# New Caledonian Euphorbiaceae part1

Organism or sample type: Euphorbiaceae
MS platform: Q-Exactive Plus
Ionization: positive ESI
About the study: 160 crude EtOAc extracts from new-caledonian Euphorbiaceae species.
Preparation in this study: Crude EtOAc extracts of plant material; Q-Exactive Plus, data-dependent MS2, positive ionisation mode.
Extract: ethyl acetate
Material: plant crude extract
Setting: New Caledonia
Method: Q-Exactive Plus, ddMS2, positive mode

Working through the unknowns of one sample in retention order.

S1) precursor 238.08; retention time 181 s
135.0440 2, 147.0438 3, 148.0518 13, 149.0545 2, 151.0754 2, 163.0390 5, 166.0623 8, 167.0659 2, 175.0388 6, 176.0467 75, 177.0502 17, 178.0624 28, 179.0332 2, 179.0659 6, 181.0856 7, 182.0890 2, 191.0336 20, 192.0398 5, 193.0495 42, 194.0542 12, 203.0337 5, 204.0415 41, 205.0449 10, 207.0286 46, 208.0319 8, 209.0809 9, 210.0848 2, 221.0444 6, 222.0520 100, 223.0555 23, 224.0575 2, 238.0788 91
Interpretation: [M+H]+ of C12H12O5; a weak lead is 6,7,8-trimethoxychromen-2-one, COc1cc2ccc(=O)oc2c(OC)c1OC or something close to it. The selected precursor is its M+1 isotope peak. Confidence 0.50.

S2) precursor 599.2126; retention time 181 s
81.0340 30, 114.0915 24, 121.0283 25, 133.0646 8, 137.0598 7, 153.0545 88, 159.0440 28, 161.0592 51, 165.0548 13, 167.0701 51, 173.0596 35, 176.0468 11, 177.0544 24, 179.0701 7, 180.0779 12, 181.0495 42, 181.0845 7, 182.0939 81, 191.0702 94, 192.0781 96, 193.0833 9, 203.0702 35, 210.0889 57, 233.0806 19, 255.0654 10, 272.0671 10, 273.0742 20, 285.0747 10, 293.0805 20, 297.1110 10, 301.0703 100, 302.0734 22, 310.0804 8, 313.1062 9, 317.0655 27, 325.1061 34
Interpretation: By mass alone: 153.0545 C8H9O3+, 114.0915 C6H12NO+, 81.0340 C5H5O+. No confident formula. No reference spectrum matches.

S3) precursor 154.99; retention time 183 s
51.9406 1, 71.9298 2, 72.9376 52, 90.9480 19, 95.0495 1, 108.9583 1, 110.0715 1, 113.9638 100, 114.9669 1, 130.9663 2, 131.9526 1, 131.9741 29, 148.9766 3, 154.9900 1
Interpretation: Reads as inorganic or metal-containing ion. Confidence 0.80.

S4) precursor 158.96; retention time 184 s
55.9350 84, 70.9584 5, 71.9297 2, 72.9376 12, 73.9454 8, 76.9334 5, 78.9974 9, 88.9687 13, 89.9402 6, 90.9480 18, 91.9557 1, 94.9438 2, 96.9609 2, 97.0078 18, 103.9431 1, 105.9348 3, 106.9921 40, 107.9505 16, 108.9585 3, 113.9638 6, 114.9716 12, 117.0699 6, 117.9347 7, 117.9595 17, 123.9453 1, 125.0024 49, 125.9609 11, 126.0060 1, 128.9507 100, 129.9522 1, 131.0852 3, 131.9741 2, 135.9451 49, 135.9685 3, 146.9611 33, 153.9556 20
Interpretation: Reads as inorganic or metal-containing ion. Confidence 0.80.

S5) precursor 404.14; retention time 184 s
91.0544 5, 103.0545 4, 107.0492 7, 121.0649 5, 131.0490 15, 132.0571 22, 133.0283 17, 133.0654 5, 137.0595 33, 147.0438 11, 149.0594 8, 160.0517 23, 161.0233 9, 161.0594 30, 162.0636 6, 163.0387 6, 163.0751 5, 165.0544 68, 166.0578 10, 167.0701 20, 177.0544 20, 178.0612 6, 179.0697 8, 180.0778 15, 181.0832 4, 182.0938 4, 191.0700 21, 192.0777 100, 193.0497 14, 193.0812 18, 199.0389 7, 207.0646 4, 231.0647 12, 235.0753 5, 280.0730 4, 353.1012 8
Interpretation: Reads as calcium adduct ion (CaC14H28N4O5S+). Confidence 0.59.

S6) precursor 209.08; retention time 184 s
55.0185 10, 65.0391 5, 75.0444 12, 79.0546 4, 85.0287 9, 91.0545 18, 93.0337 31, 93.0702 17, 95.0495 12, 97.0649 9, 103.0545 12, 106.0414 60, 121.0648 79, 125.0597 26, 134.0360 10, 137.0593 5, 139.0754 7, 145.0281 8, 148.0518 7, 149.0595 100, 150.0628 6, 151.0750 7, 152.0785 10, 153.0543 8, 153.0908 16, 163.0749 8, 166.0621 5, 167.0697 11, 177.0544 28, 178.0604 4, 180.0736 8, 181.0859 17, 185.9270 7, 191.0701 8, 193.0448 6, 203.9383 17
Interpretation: By mass alone: 153.0543 C8H9O3+, 125.0597 C7H9O2+, 121.0648 C8H9O+, 103.0545 C8H7+, 97.0649 C6H9O+, 95.0495 C6H7O+, 93.0702 C7H9+, 93.0337 C6H5O+, 91.0545 C7H7+, 85.0287 C4H5O2+, 75.0444 C3H7O2+, 65.0391 C5H5+, 55.0185 C3H3O+. No confident formula. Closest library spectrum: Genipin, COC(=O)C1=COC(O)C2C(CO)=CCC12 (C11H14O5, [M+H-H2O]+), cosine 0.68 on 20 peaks; too weak to name it.

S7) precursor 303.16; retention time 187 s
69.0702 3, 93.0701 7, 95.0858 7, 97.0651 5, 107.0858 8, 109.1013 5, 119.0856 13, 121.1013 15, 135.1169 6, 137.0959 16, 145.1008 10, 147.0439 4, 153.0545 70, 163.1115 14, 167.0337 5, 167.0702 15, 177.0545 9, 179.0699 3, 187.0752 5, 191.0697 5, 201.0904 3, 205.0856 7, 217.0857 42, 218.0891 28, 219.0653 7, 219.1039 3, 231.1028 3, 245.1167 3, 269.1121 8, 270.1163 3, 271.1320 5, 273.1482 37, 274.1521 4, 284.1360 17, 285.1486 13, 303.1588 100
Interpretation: By mass alone: 163.1115 C11H15O+, 153.0545 C8H9O3+, 145.1008 C11H13+, 137.0959 C9H13O+, 135.1169 C10H15+, 121.1013 C9H13+, 119.0856 C9H11+, 109.1013 C8H13+, 107.0858 C8H11+, 97.0651 C6H9O+, 95.0858 C7H11+, 93.0701 C7H9+. No confident formula. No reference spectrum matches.

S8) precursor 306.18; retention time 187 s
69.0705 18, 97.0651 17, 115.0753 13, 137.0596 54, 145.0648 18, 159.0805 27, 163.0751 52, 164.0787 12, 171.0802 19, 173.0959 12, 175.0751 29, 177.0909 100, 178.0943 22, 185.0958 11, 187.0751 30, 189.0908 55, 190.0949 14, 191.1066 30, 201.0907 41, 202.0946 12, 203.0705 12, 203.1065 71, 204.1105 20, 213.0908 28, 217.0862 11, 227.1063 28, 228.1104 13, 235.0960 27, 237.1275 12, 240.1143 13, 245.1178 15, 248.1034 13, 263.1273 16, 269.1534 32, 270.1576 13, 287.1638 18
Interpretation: By mass alone: 115.0753 C6H11O2+, 97.0651 C6H9O+, 69.0705 C5H9+. No confident formula. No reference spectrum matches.

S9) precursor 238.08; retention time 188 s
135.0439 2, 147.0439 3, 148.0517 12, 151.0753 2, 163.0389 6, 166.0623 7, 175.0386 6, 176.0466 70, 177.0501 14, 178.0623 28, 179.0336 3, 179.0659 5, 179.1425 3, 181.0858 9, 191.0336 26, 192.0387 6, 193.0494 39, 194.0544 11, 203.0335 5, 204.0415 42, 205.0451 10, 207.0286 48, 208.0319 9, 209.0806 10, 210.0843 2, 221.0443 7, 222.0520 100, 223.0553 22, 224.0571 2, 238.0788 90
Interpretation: Ion formula probably C12H13O5+. The selected precursor is its M+1 isotope peak. Confidence 0.69.

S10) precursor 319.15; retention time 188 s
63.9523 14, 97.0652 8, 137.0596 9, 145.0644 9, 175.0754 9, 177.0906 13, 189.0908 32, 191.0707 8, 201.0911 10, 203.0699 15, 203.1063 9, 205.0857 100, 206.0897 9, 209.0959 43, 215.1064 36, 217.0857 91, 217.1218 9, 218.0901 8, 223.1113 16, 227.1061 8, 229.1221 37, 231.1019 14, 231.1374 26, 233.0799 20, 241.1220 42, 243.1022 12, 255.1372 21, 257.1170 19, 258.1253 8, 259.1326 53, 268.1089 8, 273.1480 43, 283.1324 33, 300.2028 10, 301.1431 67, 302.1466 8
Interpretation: By mass alone: 97.0652 C6H9O+. No confident formula. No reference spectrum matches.

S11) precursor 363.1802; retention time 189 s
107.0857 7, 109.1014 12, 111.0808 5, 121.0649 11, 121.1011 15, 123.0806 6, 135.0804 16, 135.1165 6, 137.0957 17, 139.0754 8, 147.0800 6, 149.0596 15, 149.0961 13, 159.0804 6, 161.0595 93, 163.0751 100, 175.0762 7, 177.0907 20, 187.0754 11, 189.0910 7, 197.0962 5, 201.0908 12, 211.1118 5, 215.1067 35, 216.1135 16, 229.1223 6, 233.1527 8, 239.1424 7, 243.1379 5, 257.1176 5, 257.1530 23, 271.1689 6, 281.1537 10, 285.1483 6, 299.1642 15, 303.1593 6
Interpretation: By mass alone: 149.0961 C10H13O+, 135.1165 C10H15+, 135.0804 C9H11O+, 123.0806 C8H11O+, 121.1011 C9H13+, 121.0649 C8H9O+, 111.0808 C7H11O+, 109.1014 C8H13+, 107.0857 C8H11+. No confident formula. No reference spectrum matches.

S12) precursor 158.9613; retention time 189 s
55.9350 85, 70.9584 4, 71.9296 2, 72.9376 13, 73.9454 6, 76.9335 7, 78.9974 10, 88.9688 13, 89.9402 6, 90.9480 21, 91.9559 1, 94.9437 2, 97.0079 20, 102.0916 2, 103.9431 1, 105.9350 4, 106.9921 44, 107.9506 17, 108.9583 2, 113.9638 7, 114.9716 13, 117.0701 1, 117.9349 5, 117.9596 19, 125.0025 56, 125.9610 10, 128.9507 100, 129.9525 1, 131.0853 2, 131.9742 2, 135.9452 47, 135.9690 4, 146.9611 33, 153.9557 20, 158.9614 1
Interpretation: Reads as inorganic or metal-containing ion. Confidence 0.80.

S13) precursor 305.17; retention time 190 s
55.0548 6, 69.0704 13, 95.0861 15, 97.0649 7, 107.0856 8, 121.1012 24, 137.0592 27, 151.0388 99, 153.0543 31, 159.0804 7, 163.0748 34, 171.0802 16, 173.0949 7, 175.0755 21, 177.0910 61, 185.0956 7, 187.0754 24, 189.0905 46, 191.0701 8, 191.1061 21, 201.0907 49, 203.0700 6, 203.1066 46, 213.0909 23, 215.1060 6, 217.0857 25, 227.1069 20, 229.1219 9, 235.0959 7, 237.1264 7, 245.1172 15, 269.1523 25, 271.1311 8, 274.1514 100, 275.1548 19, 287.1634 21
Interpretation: By mass alone: 121.1012 C9H13+, 107.0856 C8H11+, 97.0649 C6H9O+, 95.0861 C7H11+, 69.0704 C5H9+, 55.0548 C4H7+. No confident formula. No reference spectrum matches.

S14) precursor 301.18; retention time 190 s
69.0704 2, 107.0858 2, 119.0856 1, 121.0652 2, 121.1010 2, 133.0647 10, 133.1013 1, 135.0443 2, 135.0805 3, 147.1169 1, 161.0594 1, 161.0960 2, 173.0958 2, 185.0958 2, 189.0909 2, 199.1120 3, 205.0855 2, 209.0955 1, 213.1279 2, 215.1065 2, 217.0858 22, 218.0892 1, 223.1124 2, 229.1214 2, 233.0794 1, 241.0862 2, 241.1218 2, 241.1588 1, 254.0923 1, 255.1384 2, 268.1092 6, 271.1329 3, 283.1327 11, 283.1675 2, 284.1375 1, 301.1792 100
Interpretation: By mass alone: 147.1169 C11H15+, 135.0805 C9H11O+, 133.1013 C10H13+, 121.1010 C9H13+, 121.0652 C8H9O+, 119.0856 C9H11+, 107.0858 C8H11+, 69.0704 C5H9+. No confident formula. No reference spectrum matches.

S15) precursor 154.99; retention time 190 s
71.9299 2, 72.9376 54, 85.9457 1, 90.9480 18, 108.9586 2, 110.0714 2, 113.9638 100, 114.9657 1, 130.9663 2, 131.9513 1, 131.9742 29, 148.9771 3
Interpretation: Reads as inorganic or metal-containing ion. Confidence 0.80.

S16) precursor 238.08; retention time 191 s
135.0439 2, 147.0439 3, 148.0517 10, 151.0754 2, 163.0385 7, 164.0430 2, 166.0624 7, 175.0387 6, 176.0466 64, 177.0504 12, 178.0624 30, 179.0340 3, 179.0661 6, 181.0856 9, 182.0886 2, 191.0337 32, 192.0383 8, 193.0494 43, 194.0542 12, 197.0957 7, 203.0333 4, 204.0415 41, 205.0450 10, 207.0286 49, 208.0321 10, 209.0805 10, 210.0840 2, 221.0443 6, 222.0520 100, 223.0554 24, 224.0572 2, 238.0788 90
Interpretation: Ion formula probably C12H13O5+. The selected precursor is its M+1 isotope peak. Confidence 0.69.
